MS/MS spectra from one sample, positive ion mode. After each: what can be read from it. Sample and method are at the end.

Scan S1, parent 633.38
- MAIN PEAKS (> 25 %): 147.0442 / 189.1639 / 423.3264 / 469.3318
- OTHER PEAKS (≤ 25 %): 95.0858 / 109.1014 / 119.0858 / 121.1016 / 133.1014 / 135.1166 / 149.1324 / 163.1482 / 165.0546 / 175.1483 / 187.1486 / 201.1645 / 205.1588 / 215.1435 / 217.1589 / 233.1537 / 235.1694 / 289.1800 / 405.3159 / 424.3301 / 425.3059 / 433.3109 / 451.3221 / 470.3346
Small ions: 163.1482 C12H19+, 149.1324 C11H17+, 119.0858 C9H11+, 109.1014 C8H13+, 95.0858 C7H11+. Formula: undetermined. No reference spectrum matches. Elutes at 5.7 min.

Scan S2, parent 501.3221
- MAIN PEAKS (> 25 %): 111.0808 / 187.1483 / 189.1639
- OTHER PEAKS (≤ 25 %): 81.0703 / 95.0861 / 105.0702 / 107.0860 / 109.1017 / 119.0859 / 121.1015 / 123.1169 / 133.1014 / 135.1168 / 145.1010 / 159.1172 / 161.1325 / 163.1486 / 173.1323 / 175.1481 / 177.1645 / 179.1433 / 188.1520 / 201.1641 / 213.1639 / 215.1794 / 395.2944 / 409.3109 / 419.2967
Small ions: 173.1323 C13H17+, 163.1486 C12H19+, 119.0859 C9H11+, 111.0808 C7H11O+, 109.1017 C8H13+, 107.0860 C8H11+, 105.0702 C8H9+, 95.0861 C7H11+, 81.0703 C6H9+. Formula: undetermined. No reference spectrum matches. Elutes at 5.7 min.

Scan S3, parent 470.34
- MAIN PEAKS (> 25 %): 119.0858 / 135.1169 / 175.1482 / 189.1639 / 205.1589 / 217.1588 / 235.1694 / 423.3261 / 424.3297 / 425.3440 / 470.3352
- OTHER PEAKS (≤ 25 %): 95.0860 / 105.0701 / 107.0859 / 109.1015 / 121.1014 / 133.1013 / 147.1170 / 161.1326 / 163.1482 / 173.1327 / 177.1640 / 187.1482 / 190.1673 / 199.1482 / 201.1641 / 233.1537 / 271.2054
Small ions: 173.1327 C13H17+, 163.1482 C12H19+, 119.0858 C9H11+, 109.1015 C8H13+, 107.0859 C8H11+, 105.0701 C8H9+, 95.0860 C7H11+. Formula: undetermined. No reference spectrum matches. Elutes at 5.7 min.

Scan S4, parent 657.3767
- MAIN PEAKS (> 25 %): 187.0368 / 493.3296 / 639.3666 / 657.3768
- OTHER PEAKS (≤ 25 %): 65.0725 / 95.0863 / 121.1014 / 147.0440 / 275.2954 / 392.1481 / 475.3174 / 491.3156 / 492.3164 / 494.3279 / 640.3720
Formula: undetermined. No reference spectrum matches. Elutes at 5.7 min.

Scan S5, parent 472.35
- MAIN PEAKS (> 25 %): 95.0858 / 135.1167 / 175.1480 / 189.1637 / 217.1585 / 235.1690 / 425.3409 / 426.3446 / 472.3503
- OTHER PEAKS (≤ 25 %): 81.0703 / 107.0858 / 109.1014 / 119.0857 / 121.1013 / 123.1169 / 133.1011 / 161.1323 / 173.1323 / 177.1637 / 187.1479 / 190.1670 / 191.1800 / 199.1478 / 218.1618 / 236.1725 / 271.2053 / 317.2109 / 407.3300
Composition C30H47O4+; not identified further. What was isolated is the M+1 isotope of that ion. Elutes at 5.7 min.

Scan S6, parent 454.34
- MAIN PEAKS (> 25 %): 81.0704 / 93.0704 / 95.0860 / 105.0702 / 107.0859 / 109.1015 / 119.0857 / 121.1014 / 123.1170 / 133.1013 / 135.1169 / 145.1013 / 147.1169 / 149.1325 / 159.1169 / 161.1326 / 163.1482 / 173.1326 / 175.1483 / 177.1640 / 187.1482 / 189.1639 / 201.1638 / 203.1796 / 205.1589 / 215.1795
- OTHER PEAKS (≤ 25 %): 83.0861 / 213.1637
Composition C30H45O3+; not identified further. What was isolated is the M+1 isotope of that ion. Elutes at 5.8 min.

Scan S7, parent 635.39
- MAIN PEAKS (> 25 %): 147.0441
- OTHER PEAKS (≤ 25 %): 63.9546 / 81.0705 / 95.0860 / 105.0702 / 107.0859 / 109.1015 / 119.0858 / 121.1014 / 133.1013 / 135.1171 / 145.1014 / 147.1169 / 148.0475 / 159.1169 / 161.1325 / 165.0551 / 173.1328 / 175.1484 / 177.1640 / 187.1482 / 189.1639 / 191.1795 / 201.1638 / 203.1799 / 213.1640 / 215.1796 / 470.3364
Small ions: 173.1328 C13H17+, 119.0858 C9H11+, 109.1015 C8H13+, 107.0859 C8H11+, 105.0702 C8H9+, 95.0860 C7H11+, 81.0705 C6H9+. Formula: undetermined. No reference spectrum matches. Elutes at 5.8 min.

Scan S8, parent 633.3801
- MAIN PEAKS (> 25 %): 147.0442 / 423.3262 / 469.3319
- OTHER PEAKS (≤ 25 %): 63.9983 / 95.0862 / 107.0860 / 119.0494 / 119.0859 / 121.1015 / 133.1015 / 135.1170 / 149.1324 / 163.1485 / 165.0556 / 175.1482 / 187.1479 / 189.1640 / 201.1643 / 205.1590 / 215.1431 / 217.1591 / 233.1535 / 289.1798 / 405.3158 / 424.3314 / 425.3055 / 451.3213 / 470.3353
Small ions: 163.1485 C12H19+, 149.1324 C11H17+, 119.0859 C9H11+, 107.0860 C8H11+, 95.0862 C7H11+. Formula: undetermined. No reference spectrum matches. Elutes at 5.8 min.

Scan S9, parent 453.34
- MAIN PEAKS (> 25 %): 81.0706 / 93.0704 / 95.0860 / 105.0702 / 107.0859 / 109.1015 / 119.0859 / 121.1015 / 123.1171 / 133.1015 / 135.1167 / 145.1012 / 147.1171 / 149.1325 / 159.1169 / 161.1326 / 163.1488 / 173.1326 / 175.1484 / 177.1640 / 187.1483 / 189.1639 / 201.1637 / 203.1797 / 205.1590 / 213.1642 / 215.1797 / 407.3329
Small ions: 173.1326 C13H17+, 163.1488 C12H19+, 149.1325 C11H17+, 119.0859 C9H11+, 109.1015 C8H13+, 107.0859 C8H11+, 105.0702 C8H9+, 95.0860 C7H11+, 93.0704 C7H9+, 81.0706 C6H9+. Formula: undetermined. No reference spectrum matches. Elutes at 5.8 min.

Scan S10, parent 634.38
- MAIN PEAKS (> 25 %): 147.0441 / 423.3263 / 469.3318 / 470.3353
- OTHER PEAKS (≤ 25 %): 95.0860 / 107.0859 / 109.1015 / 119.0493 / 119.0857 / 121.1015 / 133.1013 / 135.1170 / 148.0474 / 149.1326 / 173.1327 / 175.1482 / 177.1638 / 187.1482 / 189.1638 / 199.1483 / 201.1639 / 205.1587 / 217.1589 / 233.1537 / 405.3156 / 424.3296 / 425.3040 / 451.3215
Ion formula probably C39H53O7+. What was isolated is the M+1 isotope of that ion. Elutes at 5.8 min.

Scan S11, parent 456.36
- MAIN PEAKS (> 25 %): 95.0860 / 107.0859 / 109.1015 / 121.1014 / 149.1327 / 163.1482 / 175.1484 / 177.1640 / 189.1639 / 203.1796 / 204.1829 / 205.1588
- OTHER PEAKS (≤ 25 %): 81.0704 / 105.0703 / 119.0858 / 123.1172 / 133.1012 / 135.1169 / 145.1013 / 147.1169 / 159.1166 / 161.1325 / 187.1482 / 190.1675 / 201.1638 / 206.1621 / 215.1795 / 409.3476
Small ions: 163.1482 C12H19+, 149.1327 C11H17+, 119.0858 C9H11+, 109.1015 C8H13+, 107.0859 C8H11+, 105.0703 C8H9+, 95.0860 C7H11+, 81.0704 C6H9+. Formula: undetermined. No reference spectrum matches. Elutes at 5.8 min.

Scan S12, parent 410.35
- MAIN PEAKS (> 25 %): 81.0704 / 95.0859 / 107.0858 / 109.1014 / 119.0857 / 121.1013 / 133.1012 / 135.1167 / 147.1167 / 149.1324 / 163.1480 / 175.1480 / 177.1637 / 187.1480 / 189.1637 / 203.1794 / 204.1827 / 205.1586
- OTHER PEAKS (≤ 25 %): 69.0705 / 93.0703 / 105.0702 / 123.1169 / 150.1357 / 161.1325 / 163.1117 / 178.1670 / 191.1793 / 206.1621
Composition C29H45O+; not identified further. What was isolated is the M+1 isotope of that ion. Elutes at 5.8 min.

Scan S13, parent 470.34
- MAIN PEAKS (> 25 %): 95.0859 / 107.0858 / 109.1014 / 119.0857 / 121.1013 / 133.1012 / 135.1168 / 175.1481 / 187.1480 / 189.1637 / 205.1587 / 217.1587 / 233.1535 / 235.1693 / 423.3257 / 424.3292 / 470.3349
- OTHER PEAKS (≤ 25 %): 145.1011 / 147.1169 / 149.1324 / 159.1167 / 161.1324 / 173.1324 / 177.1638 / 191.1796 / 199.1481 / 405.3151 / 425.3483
Small ions: 173.1324 C13H17+, 149.1324 C11H17+, 119.0857 C9H11+, 109.1014 C8H13+, 107.0858 C8H11+, 95.0859 C7H11+. Formula: undetermined. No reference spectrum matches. Elutes at 5.8 min.

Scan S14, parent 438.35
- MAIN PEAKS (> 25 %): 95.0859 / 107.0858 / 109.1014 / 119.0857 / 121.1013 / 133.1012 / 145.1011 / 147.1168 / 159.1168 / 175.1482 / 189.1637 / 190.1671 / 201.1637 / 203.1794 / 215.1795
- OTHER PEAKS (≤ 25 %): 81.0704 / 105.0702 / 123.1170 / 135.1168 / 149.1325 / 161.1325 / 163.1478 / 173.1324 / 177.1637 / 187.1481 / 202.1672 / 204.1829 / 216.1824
Small ions: 173.1324 C13H17+, 163.1478 C12H19+, 149.1325 C11H17+, 119.0857 C9H11+, 109.1014 C8H13+, 107.0858 C8H11+, 105.0702 C8H9+, 95.0859 C7H11+, 81.0704 C6H9+. Formula: undetermined. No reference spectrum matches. Elutes at 5.8 min.

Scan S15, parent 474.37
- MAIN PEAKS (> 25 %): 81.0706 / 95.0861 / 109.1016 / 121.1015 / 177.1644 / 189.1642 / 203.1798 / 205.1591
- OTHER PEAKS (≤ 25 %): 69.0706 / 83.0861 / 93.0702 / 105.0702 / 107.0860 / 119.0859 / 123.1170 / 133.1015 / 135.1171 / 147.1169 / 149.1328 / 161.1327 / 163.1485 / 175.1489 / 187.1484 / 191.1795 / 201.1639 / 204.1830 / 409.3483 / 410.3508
Small ions: 163.1485 C12H19+, 149.1328 C11H17+, 119.0859 C9H11+, 109.1016 C8H13+, 107.0860 C8H11+, 105.0702 C8H9+, 95.0861 C7H11+, 93.0702 C7H9+, 83.0861 C6H11+, 81.0706 C6H9+, 69.0706 C5H9+. Formula: undetermined. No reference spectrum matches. Elutes at 5.8 min.

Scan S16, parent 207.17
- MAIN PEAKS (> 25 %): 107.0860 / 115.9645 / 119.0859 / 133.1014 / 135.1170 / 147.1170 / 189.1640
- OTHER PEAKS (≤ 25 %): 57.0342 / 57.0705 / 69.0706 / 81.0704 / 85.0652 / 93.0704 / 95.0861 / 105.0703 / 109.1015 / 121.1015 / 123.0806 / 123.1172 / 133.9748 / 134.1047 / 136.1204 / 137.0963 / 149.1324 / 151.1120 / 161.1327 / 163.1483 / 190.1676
Formula: undetermined. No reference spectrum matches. Elutes at 5.8 min.

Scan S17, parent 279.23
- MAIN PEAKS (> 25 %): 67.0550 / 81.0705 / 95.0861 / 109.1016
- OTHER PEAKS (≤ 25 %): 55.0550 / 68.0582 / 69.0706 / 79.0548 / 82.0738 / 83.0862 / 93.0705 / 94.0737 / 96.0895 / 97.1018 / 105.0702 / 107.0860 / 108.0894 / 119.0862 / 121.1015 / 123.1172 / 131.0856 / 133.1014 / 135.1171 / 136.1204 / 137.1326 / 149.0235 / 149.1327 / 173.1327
Small ions: 137.1326 C10H17+, 83.0862 C6H11+, 79.0548 C6H7+, 69.0706 C5H9+, 67.0550 C5H7+, 55.0550 C4H7+. Formula: undetermined. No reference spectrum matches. Elutes at 5.8 min.

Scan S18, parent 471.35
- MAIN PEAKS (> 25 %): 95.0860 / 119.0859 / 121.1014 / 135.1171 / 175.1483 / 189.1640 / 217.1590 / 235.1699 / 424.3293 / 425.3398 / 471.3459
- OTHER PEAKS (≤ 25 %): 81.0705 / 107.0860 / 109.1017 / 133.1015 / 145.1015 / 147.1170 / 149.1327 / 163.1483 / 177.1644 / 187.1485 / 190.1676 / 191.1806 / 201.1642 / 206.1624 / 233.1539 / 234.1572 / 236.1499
Small ions: 163.1483 C12H19+, 149.1327 C11H17+, 119.0859 C9H11+, 109.1017 C8H13+, 107.0860 C8H11+, 95.0860 C7H11+, 81.0705 C6H9+. Formula: undetermined. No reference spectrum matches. Elutes at 5.8 min.

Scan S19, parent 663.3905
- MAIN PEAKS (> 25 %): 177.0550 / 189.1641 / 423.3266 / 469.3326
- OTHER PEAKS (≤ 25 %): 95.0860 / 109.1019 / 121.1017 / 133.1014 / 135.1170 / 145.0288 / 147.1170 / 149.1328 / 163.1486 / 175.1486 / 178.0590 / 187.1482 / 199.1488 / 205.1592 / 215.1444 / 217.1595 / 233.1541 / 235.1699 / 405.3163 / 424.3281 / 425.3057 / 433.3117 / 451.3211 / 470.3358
Small ions: 163.1486 C12H19+, 149.1328 C11H17+, 109.1019 C8H13+, 95.0860 C7H11+. Formula: undetermined. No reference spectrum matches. Elutes at 5.8 min.

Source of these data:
Sample origin: Euphorbiaceae
Mass spectrometer: Q-Exactive Plus
Study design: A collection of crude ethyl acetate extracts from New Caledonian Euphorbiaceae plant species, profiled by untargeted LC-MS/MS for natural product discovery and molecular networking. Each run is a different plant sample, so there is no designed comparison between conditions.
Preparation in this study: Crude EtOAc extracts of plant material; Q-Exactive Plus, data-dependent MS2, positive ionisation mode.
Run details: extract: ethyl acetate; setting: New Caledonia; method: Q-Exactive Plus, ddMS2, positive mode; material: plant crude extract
Data set: New Caledonian Euphorbiaceae part1
Repository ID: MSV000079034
